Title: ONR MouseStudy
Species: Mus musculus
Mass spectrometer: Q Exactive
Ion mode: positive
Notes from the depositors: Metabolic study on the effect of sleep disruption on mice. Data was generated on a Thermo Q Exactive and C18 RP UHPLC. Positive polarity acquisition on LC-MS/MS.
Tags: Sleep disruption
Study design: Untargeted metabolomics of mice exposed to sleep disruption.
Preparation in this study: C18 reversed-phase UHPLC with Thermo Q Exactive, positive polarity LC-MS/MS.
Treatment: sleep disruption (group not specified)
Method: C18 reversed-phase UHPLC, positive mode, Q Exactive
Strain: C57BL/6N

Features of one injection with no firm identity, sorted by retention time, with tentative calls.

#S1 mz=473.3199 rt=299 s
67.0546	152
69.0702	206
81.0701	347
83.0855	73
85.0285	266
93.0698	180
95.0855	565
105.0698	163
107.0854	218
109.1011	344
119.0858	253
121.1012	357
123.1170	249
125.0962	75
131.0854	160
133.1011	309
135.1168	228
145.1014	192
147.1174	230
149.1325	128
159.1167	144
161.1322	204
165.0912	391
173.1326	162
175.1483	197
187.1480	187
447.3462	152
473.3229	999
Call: Tentatively trihydroxycholestanoic acid, CC(CCCC(C)C1CCC2C3C(O)CC4CC(O)CCC4(C)C3CC(O)C12C)C(=O)O (C27H46O5, [M+Na]+). Class: Steroids and steroid derivatives. Another ion of the same compound would help confirm this. Confidence 0.68.
Peak assignments: m/z 67.0546 C5H7+ | m/z 69.0702 C5H9+ | m/z 81.0701 C6H9+ | m/z 83.0855 C6H11+ | m/z 85.0285 C4H5O2+ | m/z 93.0698 C7H9+ | m/z 95.0855 C7H11+ | m/z 105.0698 C8H9+ | m/z 107.0854 C8H11+ | m/z 109.1011 C8H13+ | m/z 119.0858 C9H11+ | m/z 121.1012 C9H13+ | m/z 123.1170 C9H15+ | m/z 125.0962 C8H13O+ | m/z 131.0854 C10H11+ | m/z 133.1011 C10H13+ | m/z 135.1168 C10H15+ | m/z 145.1014 C11H13+ | m/z 147.1174 C11H15+ | m/z 149.1325 C11H17+ | m/z 159.1167 C12H15+ | m/z 161.1322 C12H17+ | m/z 165.0912 C10H13O2+ | m/z 173.1326 C13H17+ | m/z 175.1483 C13H19+ | m/z 187.1480 C14H19+ | m/z 473.3229 precursor

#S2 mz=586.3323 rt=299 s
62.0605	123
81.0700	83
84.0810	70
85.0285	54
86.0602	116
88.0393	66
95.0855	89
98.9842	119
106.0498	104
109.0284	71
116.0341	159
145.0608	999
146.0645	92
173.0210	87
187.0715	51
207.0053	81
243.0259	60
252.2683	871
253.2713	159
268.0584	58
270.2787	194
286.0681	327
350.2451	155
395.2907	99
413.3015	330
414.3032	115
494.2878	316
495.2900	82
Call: By mass alone: 116.0341 C4H6NO3+, 106.0498 C3H8NO3+, 95.0855 C7H11+, 88.0393 C3H6NO2+, 86.0602 C4H8NO+, 85.0285 C4H5O2+, 84.0810 C5H10N+, 81.0700 C6H9+, 62.0605 C2H8NO+.

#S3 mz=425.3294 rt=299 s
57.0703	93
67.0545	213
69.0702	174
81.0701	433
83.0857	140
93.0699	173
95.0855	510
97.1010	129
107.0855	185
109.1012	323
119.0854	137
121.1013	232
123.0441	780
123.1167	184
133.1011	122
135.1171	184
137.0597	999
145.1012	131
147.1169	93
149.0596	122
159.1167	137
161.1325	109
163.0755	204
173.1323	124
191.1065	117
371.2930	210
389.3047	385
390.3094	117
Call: By mass alone: 173.1323 C13H17+, 161.1325 C12H17+, 159.1167 C12H15+, 147.1169 C11H15+, 145.1012 C11H13+, 135.1171 C10H15+, 133.1011 C10H13+, 123.1167 C9H15+, 121.1013 C9H13+, 119.0854 C9H11+, 109.1012 C8H13+, 107.0855 C8H11+, 97.1010 C7H13+, 95.0855 C7H11+, 93.0699 C7H9+, 83.0857 C6H11+, 81.0701 C6H9+, 69.0702 C5H9+, 67.0545 C5H7+, 57.0703 C4H9+.

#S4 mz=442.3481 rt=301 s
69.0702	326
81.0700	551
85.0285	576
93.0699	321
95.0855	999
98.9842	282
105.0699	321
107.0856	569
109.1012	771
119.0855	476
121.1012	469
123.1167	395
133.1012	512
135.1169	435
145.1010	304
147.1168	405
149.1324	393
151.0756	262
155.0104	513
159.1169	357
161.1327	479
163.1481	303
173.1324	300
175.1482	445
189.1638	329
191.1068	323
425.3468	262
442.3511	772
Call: By mass alone: 173.1324 C13H17+, 163.1481 C12H19+, 161.1327 C12H17+, 159.1169 C12H15+, 149.1324 C11H17+, 147.1168 C11H15+, 145.1010 C11H13+, 135.1169 C10H15+, 133.1012 C10H13+, 123.1167 C9H15+, 121.1012 C9H13+, 119.0855 C9H11+, 109.1012 C8H13+, 107.0856 C8H11+, 105.0699 C8H9+, 95.0855 C7H11+, 93.0699 C7H9+, 85.0285 C4H5O2+, 81.0700 C6H9+, 69.0702 C5H9+.

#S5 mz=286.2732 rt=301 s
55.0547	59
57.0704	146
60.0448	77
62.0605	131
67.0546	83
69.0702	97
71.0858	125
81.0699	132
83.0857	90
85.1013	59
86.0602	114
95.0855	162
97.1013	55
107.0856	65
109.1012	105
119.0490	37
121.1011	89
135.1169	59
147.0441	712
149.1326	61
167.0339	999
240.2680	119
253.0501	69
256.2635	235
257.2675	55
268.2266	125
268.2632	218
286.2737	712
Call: Tentative composition C17H36NO2+.

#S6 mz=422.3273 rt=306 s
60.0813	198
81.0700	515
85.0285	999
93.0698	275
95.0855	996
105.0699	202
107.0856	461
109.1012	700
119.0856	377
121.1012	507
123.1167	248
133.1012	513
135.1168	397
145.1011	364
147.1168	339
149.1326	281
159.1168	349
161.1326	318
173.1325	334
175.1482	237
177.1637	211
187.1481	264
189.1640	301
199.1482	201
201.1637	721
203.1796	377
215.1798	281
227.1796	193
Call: The ion is C25H44NO4+. Class: Fatty Acyls. This scan alone may not settle the call. Confidence 0.97.
Peak assignments: m/z 60.0813 C3H10N+ | m/z 81.0700 C6H9+ | m/z 85.0285 C4H5O2+ | m/z 93.0698 C7H9+ | m/z 95.0855 C7H11+ | m/z 105.0699 C8H9+ | m/z 107.0856 C8H11+ | m/z 109.1012 C8H13+ | m/z 119.0856 C9H11+ | m/z 121.1012 C9H13+ | m/z 123.1167 C9H15+ | m/z 133.1012 C10H13+ | m/z 135.1168 C10H15+ | m/z 145.1011 C11H13+ | m/z 147.1168 C11H15+ | m/z 149.1326 C11H17+ | m/z 159.1168 C12H15+ | m/z 161.1326 C12H17+ | m/z 173.1325 C13H17+ | m/z 175.1482 C13H19+ | m/z 177.1637 C13H21+ | m/z 187.1481 C14H19+ | m/z 189.1640 C14H21+ | m/z 199.1482 C15H19+ | m/z 201.1637 C15H21+ | m/z 203.1796 C15H23+ | m/z 215.1798 C16H23+ | m/z 227.1796 C17H23+

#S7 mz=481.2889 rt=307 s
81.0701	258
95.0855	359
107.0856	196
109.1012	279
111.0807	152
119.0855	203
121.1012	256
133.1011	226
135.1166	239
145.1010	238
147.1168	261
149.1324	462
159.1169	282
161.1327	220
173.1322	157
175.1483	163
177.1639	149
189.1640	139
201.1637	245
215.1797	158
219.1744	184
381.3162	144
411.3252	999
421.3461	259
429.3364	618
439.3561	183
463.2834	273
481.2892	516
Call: By mass alone: 173.1322 C13H17+, 161.1327 C12H17+, 159.1169 C12H15+, 149.1324 C11H17+, 147.1168 C11H15+, 145.1010 C11H13+, 135.1166 C10H15+, 133.1011 C10H13+, 121.1012 C9H13+, 119.0855 C9H11+, 109.1012 C8H13+, 107.0856 C8H11+, 95.0855 C7H11+, 81.0701 C6H9+.

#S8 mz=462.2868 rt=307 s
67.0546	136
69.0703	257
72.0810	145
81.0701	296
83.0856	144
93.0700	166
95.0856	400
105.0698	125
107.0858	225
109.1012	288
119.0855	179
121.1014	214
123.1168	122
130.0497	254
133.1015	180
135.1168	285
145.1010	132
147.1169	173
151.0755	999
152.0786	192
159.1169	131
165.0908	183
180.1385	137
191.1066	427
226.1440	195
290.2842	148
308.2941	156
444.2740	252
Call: Tentative formulas, best first: C26H40NO6+ (96% of fragment height). If right, neutral C26H39NO6, [M+H]+. Assuming C26H40NO6+: fragments: 444.2740 C26H38NO5+, 290.2842 C20H36N+, 226.1440 C12H20NO3+, 191.1066 C12H15O2+, 180.1385 C11H18NO+, 165.0908 C10H13O2+, 159.1169 C12H15+, 151.0755 C9H11O2+, 147.1169 C11H15+, 145.1010 C11H13+, 135.1168 C10H15+, 133.1015 C10H13+, 130.0497 C5H8NO3+, 123.1168 C9H15+, 121.1014 C9H13+, 119.0855 C9H11+, 109.1012 C8H13+, 107.0858 C8H11+, 105.0698 C8H9+, 95.0856 C7H11+, 93.0700 C7H9+, 83.0856 C6H11+, 81.0701 C6H9+, 72.0810 C4H10N+, 69.0703 C5H9+, 67.0546 C5H7+.
